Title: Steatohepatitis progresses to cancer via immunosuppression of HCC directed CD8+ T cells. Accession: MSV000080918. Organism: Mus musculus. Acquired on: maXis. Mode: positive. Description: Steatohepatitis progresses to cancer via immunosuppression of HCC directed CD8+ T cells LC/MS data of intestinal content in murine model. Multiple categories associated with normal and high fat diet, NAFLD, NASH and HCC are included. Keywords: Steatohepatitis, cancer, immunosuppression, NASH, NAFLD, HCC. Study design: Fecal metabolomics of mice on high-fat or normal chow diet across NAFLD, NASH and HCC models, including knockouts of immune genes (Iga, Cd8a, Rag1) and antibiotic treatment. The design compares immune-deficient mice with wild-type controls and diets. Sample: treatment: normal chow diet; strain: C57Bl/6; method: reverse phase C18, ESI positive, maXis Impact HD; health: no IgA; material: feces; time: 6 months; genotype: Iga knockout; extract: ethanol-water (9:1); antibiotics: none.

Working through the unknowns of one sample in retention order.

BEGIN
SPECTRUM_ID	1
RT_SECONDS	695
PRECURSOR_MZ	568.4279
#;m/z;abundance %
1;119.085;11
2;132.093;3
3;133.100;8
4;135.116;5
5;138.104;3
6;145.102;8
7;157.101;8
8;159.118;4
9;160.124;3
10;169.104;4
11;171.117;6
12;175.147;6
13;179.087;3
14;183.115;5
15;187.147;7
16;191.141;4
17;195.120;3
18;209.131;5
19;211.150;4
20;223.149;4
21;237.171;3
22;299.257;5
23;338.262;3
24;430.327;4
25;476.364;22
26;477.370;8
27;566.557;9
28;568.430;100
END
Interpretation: Fragments with one fitting formula: 171.117 C13H15+, 157.101 C12H13+, 135.116 C10H15+, 119.085 C9H11+.

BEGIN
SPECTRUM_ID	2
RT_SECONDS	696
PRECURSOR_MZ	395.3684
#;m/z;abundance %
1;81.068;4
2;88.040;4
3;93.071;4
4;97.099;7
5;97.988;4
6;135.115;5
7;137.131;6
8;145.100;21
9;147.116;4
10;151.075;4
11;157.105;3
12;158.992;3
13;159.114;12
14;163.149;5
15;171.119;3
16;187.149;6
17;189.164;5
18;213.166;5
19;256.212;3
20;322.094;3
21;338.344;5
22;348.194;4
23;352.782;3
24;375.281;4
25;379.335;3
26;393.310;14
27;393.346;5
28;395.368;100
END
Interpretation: Ion formula C29H47+; adduct and structure open. A better scan would help confirm this.

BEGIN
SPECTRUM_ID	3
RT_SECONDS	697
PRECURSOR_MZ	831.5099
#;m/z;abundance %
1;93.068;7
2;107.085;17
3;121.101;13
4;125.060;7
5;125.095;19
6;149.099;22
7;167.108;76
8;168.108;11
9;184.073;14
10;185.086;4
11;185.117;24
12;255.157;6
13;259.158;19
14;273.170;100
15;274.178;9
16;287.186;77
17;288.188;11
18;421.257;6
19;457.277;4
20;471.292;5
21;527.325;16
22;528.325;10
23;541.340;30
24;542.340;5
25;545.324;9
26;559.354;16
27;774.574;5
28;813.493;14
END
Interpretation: Mass differences fit H2O to 813.493. Fragments with one fitting formula: 125.060 C7H9O2+, 121.101 C9H13+, 107.085 C8H11+.

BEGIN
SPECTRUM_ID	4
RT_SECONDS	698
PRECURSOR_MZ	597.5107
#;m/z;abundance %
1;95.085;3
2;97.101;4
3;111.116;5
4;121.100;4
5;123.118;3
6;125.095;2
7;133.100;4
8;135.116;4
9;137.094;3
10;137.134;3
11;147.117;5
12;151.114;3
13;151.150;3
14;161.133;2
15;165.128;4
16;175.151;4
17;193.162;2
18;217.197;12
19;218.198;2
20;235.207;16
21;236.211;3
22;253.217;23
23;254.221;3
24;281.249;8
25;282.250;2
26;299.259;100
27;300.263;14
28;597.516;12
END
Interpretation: Ion formula probably C36H69O6+. A better scan would help confirm this.

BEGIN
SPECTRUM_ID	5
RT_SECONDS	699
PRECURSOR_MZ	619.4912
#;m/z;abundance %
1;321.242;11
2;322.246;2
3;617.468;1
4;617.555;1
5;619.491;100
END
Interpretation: Ion formula probably C36H68NaO6+. A better scan would help confirm this.
Peak formulas, by exact mass: m/z 619.491 C36H68NaO6+ precursor; m/z 321.242 C20H33O3+

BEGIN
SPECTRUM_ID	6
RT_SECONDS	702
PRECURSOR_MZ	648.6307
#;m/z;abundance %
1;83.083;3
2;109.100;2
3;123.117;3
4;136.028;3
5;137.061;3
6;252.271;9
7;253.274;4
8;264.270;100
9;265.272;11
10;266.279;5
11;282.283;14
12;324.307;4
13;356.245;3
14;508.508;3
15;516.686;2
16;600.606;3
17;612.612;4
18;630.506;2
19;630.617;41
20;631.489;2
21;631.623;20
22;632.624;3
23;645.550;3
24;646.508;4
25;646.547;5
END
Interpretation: Ion formula C42H82NO3+; adduct and structure open. A better scan would help confirm this.

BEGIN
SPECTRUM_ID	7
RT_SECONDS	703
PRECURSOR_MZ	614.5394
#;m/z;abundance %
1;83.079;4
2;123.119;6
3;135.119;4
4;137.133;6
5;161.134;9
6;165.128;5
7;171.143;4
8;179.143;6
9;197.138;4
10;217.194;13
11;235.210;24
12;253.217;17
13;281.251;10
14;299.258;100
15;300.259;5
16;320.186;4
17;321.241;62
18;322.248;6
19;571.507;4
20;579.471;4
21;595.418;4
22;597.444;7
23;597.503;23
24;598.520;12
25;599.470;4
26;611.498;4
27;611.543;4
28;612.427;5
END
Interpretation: Fragments with one fitting formula: 137.133 C10H17+. Formula candidates: C36H72NO6+ (43% of fragment height).

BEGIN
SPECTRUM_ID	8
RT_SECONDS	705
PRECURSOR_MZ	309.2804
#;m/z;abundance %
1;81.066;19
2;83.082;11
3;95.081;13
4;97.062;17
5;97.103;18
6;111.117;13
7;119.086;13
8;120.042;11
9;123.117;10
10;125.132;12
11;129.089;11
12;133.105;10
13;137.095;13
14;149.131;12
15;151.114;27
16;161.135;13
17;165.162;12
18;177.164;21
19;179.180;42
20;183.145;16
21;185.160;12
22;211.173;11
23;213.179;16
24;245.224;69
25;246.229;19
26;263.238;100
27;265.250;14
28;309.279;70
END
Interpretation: Ion formula C20H37O2+; adduct and structure open.

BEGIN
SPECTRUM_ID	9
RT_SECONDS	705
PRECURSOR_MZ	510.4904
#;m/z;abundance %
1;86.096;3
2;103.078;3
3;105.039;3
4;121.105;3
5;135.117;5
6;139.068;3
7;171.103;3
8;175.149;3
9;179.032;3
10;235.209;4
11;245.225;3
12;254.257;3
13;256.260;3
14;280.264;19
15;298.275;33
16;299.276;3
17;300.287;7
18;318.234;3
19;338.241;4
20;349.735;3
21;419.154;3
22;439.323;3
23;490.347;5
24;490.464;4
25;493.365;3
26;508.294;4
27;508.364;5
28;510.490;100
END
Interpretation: Fragments with one fitting formula: 135.117 C10H15+, 86.096 C5H12N+.

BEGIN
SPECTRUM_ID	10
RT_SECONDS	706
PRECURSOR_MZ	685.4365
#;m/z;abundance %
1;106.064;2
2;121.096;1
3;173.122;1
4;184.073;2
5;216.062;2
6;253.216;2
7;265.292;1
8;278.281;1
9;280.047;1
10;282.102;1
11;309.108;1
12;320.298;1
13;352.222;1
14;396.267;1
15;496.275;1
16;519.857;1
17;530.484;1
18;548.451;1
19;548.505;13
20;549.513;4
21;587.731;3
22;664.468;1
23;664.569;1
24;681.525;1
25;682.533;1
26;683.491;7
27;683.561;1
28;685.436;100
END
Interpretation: Ion formula probably C42H63NaO4P+. This ion alone may not settle the call.

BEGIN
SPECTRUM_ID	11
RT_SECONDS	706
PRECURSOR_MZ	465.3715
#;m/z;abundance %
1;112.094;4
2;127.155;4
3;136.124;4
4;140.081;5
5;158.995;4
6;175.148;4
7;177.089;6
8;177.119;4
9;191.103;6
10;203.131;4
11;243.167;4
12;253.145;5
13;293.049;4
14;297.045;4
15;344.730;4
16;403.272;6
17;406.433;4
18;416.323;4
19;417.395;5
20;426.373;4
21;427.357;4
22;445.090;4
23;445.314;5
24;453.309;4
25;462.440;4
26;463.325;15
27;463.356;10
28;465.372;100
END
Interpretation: Ion formula probably C30H50NaO2+.

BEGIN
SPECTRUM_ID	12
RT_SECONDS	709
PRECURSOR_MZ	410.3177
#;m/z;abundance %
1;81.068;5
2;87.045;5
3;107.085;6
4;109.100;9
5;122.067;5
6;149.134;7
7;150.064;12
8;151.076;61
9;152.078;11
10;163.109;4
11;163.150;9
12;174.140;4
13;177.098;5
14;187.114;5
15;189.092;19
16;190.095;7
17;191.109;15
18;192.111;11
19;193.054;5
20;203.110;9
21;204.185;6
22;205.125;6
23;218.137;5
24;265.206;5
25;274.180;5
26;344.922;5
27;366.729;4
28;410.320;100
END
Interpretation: Fragments with one fitting formula: 107.085 C8H11+.

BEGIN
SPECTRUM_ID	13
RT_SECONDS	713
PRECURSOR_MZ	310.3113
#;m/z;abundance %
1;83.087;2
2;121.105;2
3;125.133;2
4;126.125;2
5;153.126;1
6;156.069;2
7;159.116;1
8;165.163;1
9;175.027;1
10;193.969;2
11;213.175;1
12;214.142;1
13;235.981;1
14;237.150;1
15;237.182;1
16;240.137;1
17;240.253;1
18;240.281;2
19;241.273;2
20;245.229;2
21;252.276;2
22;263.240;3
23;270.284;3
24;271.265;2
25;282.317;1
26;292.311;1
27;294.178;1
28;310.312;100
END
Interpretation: Fragments with one fitting formula: 165.163 C12H21+, 125.133 C9H17+.

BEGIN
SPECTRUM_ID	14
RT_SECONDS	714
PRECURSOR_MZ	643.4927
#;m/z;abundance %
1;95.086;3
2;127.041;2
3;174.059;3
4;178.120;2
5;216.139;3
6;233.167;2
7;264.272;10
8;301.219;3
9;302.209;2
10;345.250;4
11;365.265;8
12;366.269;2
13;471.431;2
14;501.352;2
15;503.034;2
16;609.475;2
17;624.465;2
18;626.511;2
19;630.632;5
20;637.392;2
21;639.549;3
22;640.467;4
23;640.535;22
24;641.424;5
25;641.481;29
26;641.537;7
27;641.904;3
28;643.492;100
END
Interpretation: Ion formula probably C38H68NaO6+. A better scan would help confirm this.

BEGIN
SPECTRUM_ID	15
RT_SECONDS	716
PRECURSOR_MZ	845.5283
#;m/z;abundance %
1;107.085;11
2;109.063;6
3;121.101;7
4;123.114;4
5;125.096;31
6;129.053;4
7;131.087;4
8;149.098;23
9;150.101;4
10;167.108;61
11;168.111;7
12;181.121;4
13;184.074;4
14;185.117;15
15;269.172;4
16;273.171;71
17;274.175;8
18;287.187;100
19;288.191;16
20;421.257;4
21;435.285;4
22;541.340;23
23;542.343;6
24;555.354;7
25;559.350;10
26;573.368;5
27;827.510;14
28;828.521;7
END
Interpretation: Fragments with one fitting formula: 125.096 C8H13O+, 121.101 C9H13+, 107.085 C8H11+.
